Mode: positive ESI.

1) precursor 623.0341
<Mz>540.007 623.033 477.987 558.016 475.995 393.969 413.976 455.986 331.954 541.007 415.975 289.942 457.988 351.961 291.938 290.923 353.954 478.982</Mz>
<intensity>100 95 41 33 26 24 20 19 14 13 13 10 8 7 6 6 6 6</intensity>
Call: Ranked ion formulas (unconfirmed): C22H23O17S2+ (score 0.09, explains 100%). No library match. tR 0.6 min.

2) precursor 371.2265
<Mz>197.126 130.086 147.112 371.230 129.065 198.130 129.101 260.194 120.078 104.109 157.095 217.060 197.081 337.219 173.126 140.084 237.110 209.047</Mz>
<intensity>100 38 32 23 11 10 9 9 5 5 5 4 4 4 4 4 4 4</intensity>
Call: Ion C17H31N4O5+, likely [M+H]+ of C17H30N4O5; structure open. This scan alone may not settle the call. (p = 0.85). tR 0.7 min.
Possible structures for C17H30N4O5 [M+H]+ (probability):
  Pyroglutamylisoleucyllysine, CCC(C)C(NC(=O)C1CCC(=O)N1)C(=O)NC(CCCCN)C(=O)O: 20%
  PyroGlu-Leu-Lys, CC(C)CC(NC(=O)C1CCC(=O)N1)C(=O)NC(CCCCN)C(=O)O: 15%
  none of these: 65%
Fragment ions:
  m/z 371.230 precursor
  m/z 260.194 C12H26N3O3+
  m/z 157.095 C7H13N2O2+
  m/z 147.112 C6H15N2O2+
  m/z 130.086 C6H12NO2+
  m/z 129.101 C6H13N2O+
  m/z 129.065 C5H9N2O2+

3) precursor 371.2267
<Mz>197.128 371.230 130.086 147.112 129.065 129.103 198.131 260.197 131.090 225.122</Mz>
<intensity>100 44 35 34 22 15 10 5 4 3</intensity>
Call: Ion C17H31N4O5+, likely [M+H]+ of C17H30N4O5; structure open. (p = 0.80). tR 0.8 min.
Possible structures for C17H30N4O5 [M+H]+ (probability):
  Pyroglutamylisoleucyllysine, CCC(C)C(NC(=O)C1CCC(=O)N1)C(=O)NC(CCCCN)C(=O)O: 11%
  PyroGlu-Leu-Lys, CC(C)CC(NC(=O)C1CCC(=O)N1)C(=O)NC(CCCCN)C(=O)O: 11%
  none of these: 78%
Fragment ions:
  m/z 371.230 precursor
  m/z 260.197 C12H26N3O3+
  m/z 197.128 C10H17N2O2+
  m/z 147.112 C6H15N2O2+
  m/z 130.086 C6H12NO2+
  m/z 129.103 C6H13N2O+
  m/z 129.065 C5H9N2O2+

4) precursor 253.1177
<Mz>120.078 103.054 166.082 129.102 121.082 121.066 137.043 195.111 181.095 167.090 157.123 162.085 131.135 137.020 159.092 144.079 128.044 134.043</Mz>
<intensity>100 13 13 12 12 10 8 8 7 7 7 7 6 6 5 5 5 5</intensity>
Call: Ion C12H17N2O4+, likely [M+H]+ of C12H16N2O4; structure open. (p = 0.76). tR 0.9 min.
Fragment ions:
  m/z 195.111 C10H15N2O2+ loss of C2H2O2
  m/z 159.092 C10H11N2+ loss of C2H6O4
  m/z 157.123 C9H17O2+ loss of C3N2O2
  m/z 144.079 C10H10N+
  m/z 134.043 C4H8NO4+
  m/z 129.102 C6H13N2O+
  m/z 121.066 C8H9O+
  m/z 103.054 C8H7+

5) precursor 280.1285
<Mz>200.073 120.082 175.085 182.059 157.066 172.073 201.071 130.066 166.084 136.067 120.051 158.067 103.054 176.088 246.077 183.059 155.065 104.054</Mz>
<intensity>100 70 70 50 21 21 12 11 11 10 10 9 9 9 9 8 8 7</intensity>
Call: [M+H]+ of C13H17N3O4; probably asparaginyl-phenylalanine, NC(=O)CC(N)C(=O)NC(Cc1ccccc1)C(=O)O or a near isomer. (p = 0.74). tR 0.9 min.
Possible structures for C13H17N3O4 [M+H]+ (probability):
  asparaginyl-phenylalanine, NC(=O)CC(N)C(=O)NC(Cc1ccccc1)C(=O)O: 74%
  none of these: 26%
Fragment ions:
  m/z 182.059 C12H8NO+ loss of CH10N2O3
  m/z 175.085 C10H11N2O+
  m/z 166.084 C9H12NO2+
  m/z 157.066 C11H9O+
  m/z 130.066 C9H8N+
  m/z 120.082 C8H10N+
  m/z 103.054 C8H7+

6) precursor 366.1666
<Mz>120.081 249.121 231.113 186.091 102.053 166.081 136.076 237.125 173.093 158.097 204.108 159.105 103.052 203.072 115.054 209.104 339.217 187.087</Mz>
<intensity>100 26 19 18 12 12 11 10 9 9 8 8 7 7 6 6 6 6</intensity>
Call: Ion C17H24N3O6+, likely [M+H]+ of C17H23N3O6; structure open. This scan alone may not settle the call. (p = 0.78). tR 1.3 min.
Possible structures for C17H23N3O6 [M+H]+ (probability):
  Glu-Ala-Phe, CC(NC(=O)C(N)CCC(=O)O)C(=O)NC(Cc1ccccc1)C(=O)O: 17%
  Glu-Phe-Ala, CC(NC(=O)C(Cc1ccccc1)NC(=O)C(N)CCC(=O)O)C(=O)O: 10%
  Ala-Glu-Phe, CC(N)C(=O)NC(CCC(=O)O)C(=O)NC(Cc1ccccc1)C(=O)O: 5%
  Phe-Glu-Ala, CC(NC(=O)C(CCC(=O)O)NC(=O)C(N)Cc1ccccc1)C(=O)O: 5%
  none of these: 63%
Fragment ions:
  m/z 249.121 C13H17N2O3+
  m/z 231.113 C13H15N2O2+
  m/z 187.087 C11H11N2O+
  m/z 186.091 C12H12NO+
  m/z 173.093 C7H13N2O3+
  m/z 166.081 C4H12N3O4+
  m/z 158.097 C11H12N+
  m/z 136.076 C8H10NO+
  m/z 120.081 C8H10N+
  m/z 115.054 C9H7+
  m/z 103.052 C8H7+
  m/z 102.053 C4H8NO2+

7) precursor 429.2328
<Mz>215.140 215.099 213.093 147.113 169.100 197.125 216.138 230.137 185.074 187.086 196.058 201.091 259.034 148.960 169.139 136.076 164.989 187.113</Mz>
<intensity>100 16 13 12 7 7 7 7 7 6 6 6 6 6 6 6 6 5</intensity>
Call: Ion C19H33N4O7+, likely [M+H]+ of C19H32N4O7; structure open. This scan alone may not settle the call. (p = 0.93). tR 1.5 min.
Possible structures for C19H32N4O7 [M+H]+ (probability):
  CC(C)C(N)C(=O)NC(CC(=O)O)C(=O)N1CCCC1C(=O)NC(C(=O)O)C(C)C (in silico): 15%
  none of these: 85%
Fragment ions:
  m/z 230.137 C11H20NO4+
  m/z 216.138 C14H18NO+
  m/z 215.140 C10H19N2O3+
  m/z 215.099 C4H15N4O6+
  m/z 213.093 C14H13O2+
  m/z 201.091 C13H13O2+
  m/z 197.125 C5H17N4O4+
  m/z 187.113 C13H15O+
  m/z 187.086 C11H11N2O+
  m/z 169.100 C13H13+
  m/z 147.113 C6H15N2O2+
  m/z 136.076 C8H10NO+

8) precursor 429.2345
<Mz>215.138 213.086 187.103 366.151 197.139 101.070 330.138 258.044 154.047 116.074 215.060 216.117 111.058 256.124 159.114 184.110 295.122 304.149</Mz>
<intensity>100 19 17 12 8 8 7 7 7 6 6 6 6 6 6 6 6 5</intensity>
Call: Ion C19H33N4O7+, likely [M+H]+ of C19H32N4O7; structure open. Class: Polypeptides. This scan alone may not settle the call. (p = 0.88). tR 1.5 min.
Possible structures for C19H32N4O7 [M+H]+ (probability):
  CC(C)C(N)C(=O)NC(CC(=O)O)C(=O)N1CCCC1C(=O)NC(C(=O)O)C(C)C (in silico): 11%
  none of these: 89%
Fragment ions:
  m/z 304.149 C12H22N3O6+
  m/z 295.122 C9H19N4O7+
  m/z 215.138 C10H19N2O3+
  m/z 213.086 C9H13N2O4+
  m/z 197.139 C9H17N4O+
  m/z 184.110 C13H14N+
  m/z 159.114 C7H15N2O2+
  m/z 101.070 C4H9N2O+

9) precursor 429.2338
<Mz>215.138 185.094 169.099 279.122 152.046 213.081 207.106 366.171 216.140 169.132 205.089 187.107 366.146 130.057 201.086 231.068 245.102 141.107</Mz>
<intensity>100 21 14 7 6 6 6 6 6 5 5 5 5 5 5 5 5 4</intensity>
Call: Ion C19H33N4O7+, likely [M+H]+ of C19H32N4O7; structure open. This scan alone may not settle the call. (p = 0.88). tR 1.6 min.
Possible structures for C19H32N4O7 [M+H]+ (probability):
  CC(C)C(N)C(=O)NC(CC(=O)O)C(=O)N1CCCC1C(=O)NC(C(=O)O)C(C)C (in silico): 11%
  none of these: 89%
Fragment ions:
  m/z 279.122 C15H19O5+
  m/z 245.102 C11H17O6+
  m/z 215.138 C10H19N2O3+
  m/z 213.081 C4H13N4O6+
  m/z 207.106 C6H15N4O4+
  m/z 201.086 C8H13N2O4+
  m/z 187.107 C8H15N2O3+
  m/z 185.094 C8H13N2O3+
  m/z 169.132 C9H17N2O+
  m/z 152.046 C6H6N3O2+

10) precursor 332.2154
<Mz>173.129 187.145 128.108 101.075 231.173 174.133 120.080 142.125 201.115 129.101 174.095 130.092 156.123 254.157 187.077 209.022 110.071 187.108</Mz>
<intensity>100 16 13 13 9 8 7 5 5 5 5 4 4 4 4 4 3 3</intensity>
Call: Ion C15H30N3O5+, likely [M+H]+ of C15H29N3O5; structure open. (p = 0.94). tR 2.3 min.
Possible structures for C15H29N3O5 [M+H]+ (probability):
  Thr-Val-Ile, CCC(C)C(NC(=O)C(NC(=O)C(N)C(C)O)C(C)C)C(=O)O: 19%
  Thr-Val-Leu, CC(C)CC(NC(=O)C(NC(=O)C(N)C(C)O)C(C)C)C(=O)O: 17%
  none of these: 64%
Fragment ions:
  m/z 187.145 C9H19N2O2+
  m/z 173.129 C8H17N2O2+
  m/z 129.101 C6H13N2O+
  m/z 128.108 C7H14NO+
  m/z 120.080 C8H10N+

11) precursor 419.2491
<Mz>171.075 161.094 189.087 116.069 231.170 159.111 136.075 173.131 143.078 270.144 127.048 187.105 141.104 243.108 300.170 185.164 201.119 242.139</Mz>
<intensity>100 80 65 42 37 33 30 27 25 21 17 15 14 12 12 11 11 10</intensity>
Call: Ion C18H35N4O7+, likely [M+H]+ of C18H34N4O7; structure open. This scan alone may not settle the call. (p = 0.80). tR 2.3 min.
Possible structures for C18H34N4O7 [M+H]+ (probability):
  CC(C)CC(NC(=O)C(NC(=O)C(NC(=O)C(N)CO)C(C)O)C(C)C)C(=O)O: 16%
  CCC(C)C(NC(=O)C(NC(=O)C(NC(=O)C(N)CO)C(C)O)C(C)C)C(=O)O (in silico): 3%
  none of these: 81%
Fragment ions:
  m/z 300.170 C17H22N3O2+
  m/z 270.144 C12H20N3O4+
  m/z 243.108 C9H15N4O4+
  m/z 242.139 C12H20NO4+
  m/z 231.170 C11H23N2O3+
  m/z 189.087 C7H13N2O4+
  m/z 185.164 C10H21N2O+
  m/z 173.131 C13H17+
  m/z 171.075 C7H11N2O3+
  m/z 159.111 C7H15N2O2+
  m/z 136.075 C8H10NO+

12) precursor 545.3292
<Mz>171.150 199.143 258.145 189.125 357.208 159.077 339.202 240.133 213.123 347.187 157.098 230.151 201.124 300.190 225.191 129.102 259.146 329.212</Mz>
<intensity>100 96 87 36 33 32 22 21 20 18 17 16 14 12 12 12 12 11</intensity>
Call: Ion C24H45N6O8+, likely [M+H]+ of C24H44N6O8; structure open. (p = 0.85). tR 2.4 min.
Fragment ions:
  m/z 347.187 C9H27N6O8+
  m/z 258.145 C11H20N3O4+
  m/z 240.133 C11H18N3O3+
  m/z 213.123 C10H17N2O3+
  m/z 201.124 C9H17N2O3+
  m/z 199.143 C10H19N2O2+
  m/z 171.150 C9H19N2O+
  m/z 159.077 C6H11N2O3+
  m/z 157.098 C7H13N2O2+
  m/z 129.102 C6H13N2O+

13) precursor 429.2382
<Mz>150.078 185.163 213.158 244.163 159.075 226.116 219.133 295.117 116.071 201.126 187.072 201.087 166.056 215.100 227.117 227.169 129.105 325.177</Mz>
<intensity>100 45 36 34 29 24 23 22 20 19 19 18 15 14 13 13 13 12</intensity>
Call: By mass alone: 116.071 C5H10NO2+. No confident formula. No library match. tR 2.6 min.

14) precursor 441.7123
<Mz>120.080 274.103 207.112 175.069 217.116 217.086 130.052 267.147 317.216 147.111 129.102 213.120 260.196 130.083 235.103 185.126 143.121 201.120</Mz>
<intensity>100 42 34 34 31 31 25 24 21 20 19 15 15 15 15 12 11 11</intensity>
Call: By mass alone: 147.111 C6H15N2O2+. No confident formula. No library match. tR 2.7 min.

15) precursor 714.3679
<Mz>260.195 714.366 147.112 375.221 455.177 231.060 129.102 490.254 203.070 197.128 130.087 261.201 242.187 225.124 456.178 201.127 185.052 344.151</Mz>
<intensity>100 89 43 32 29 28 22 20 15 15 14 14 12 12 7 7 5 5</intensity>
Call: No confident formula. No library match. tR 2.9 min.

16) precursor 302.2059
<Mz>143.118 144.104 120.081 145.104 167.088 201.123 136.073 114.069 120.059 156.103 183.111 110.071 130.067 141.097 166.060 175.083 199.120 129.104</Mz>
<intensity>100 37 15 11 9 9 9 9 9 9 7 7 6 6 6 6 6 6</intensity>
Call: Tentative composition C14H28N3O4+. (p = 0.54). tR 2.9 min.
Possible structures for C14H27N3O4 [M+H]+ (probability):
  Gly-Ile-Ile, CCC(C)C(NC(=O)C(NC(=O)CN)C(C)CC)C(=O)O: 7%
  Gly-Leu-Ile, CCC(C)C(NC(=O)C(CC(C)C)NC(=O)CN)C(=O)O: 5%
  Gly-Ile-Leu, CCC(C)C(NC(=O)CN)C(=O)NC(CC(C)C)C(=O)O: 4%
  Ala-Val-Ile, CCC(C)C(NC(=O)C(NC(=O)C(C)N)C(C)C)C(=O)O: 3%
  none of these: 81%
Fragment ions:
  m/z 201.123 C9H17N2O3+
  m/z 183.111 C9H15N2O2+
  m/z 166.060 C7H8N3O2+
  m/z 156.103 C8H14NO2+
  m/z 143.118 C7H15N2O+
  m/z 129.104 C6H13N2O+
  m/z 120.081 C8H10N+
  m/z 110.071 C5H8N3+

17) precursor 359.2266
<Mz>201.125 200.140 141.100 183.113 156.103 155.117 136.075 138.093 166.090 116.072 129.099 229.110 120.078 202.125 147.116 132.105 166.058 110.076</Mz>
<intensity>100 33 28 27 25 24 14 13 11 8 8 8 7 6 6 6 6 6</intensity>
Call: [M+H]+ of C16H30N4O5; a weak lead is Asn-Ile-Leu, CCC(C)C(NC(=O)C(N)CC(N)=O)C(=O)NC(CC(C)C)C(=O)O or something close to it. Class: Polypeptides. (p = 0.51). tR 2.9 min.
Fragment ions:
  m/z 201.125 C9H17N2O3+
  m/z 200.140 C9H18N3O2+
  m/z 183.113 C9H15N2O2+
  m/z 156.103 C8H14NO2+
  m/z 155.117 C8H15N2O+
  m/z 147.116 C11H15+
  m/z 136.075 C8H10NO+

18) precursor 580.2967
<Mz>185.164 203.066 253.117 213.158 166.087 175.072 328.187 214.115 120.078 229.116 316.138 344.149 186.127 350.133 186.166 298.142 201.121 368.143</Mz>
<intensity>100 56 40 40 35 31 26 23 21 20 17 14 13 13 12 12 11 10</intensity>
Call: Tentative composition C27H42N5O9+. This scan alone may not settle the call. (p = 0.76). tR 3.1 min.
Fragment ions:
  m/z 344.149 C19H22NO5+
  m/z 253.117 C12H17N2O4+
  m/z 213.158 C11H21N2O2+
  m/z 203.066 C7H11N2O5+
  m/z 186.127 C13H16N+
  m/z 185.164 C10H21N2O+
  m/z 175.072 C6H11N2O4+
  m/z 166.087 C9H12NO2+

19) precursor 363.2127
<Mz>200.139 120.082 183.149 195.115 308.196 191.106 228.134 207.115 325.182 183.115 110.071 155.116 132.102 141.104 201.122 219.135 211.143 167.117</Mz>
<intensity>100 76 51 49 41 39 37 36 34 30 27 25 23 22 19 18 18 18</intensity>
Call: Precursor loses C6H12O6 to 183.149. By mass alone: 141.104 C7H13N2O+. No confident formula. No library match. tR 3.3 min.

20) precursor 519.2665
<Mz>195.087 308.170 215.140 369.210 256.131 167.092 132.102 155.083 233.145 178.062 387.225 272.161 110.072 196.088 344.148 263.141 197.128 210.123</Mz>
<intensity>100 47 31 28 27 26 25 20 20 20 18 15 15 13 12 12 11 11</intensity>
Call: Precursor loses C5H8O4 to 387.225. No confident formula. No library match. tR 3.3 min.

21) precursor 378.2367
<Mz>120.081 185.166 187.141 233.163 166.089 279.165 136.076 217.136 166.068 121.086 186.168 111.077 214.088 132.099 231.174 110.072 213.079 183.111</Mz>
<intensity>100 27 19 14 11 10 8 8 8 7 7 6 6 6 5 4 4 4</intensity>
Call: Tentative composition C20H32N3O4+. (p = 0.52). tR 3.3 min.
Possible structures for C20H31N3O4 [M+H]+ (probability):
  Val-Leu-Phe, CC(C)CC(NC(=O)C(N)C(C)C)C(=O)NC(Cc1ccccc1)C(=O)O: 16%
  Phe-Leu-Val, CC(C)CC(NC(=O)C(N)Cc1ccccc1)C(=O)NC(C(=O)O)C(C)C: 7%
  Val-Ile-Phe, CCC(C)C(NC(=O)C(N)C(C)C)C(=O)NC(Cc1ccccc1)C(=O)O: 6%
  Leu-Val-Phe, CC(C)CC(N)C(=O)NC(C(=O)NC(Cc1ccccc1)C(=O)O)C(C)C: 3%
  Phe-Val-Ile, CCC(C)C(NC(=O)C(NC(=O)C(N)Cc1ccccc1)C(C)C)C(=O)O: 3%
  none of these: 65%
Fragment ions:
  m/z 233.163 C14H21N2O+
  m/z 231.174 C16H23O+
  m/z 185.166 C10H21N2O+
  m/z 183.111 C9H15N2O2+
  m/z 136.076 C8H10NO+
  m/z 120.081 C8H10N+

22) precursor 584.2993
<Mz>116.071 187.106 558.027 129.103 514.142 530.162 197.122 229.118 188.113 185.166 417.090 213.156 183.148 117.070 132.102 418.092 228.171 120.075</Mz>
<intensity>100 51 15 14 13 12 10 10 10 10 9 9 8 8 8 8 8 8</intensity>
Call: By mass alone: 129.103 C6H13N2O+, 116.071 C5H10NO2+. No confident formula. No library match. tR 3.7 min.

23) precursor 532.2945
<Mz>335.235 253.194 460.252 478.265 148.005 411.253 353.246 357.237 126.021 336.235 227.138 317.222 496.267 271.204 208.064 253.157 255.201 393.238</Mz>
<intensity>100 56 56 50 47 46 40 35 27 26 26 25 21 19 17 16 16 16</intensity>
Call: Tentative composition C26H46NO8S+. (p = 0.57). tR 4.0 min.
Fragment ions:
  m/z 496.267 C26H42NO6S+ loss of 2 H2O
  m/z 478.265 C26H40NO5S+ loss of 3 H2O
  m/z 460.252 C26H38NO4S+ loss of H8O4
  m/z 411.253 C23H39O4S+
  m/z 353.246 C24H33O2+
  m/z 335.235 C24H31O+
  m/z 271.204 C19H27O+
  m/z 253.194 C19H25+
  m/z 253.157 C18H21O+
  m/z 208.064 C7H14NO4S+
  m/z 148.005 C4H6NO3S+
  m/z 126.021 C2H8NO3S+

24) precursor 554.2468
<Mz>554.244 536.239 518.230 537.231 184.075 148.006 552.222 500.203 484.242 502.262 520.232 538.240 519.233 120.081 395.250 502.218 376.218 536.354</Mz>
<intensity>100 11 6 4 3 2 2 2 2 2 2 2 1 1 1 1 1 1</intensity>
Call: Tentative composition C29H36N3O8+. This scan alone may not settle the call. (p = 0.73). tR 4.3 min.
Fragment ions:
  m/z 554.244 precursor
  m/z 536.239 C29H34N3O7+ loss of H2O
  m/z 518.230 C29H32N3O6+ loss of 2 H2O
  m/z 502.218 C25H32N3O8+ loss of C4H4
  m/z 500.203 C25H30N3O8+ loss of C4H6
  m/z 484.242 C26H34N3O6+ loss of C3H2O2
  m/z 395.250 C28H31N2+
  m/z 184.075 C12H10NO+
  m/z 120.081 C8H10N+

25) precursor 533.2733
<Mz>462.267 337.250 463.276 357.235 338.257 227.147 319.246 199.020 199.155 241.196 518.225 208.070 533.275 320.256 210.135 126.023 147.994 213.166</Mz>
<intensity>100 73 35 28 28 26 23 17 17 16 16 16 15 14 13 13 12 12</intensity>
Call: Tentative composition C27H42NaO9+. This scan alone may not settle the call. (p = 0.73). tR 4.4 min.
Fragment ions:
  m/z 533.275 precursor
  m/z 357.235 C21H34NaO3+
  m/z 319.246 C17H35O5+
  m/z 241.196 C18H25+
  m/z 199.020 C6H8NaO6+

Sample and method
Source given for the study: animalia
MS platform: maXis
Preparation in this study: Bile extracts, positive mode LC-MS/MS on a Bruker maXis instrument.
Material: bile
Method: positive mode LC-MS/MS, maXis
Title: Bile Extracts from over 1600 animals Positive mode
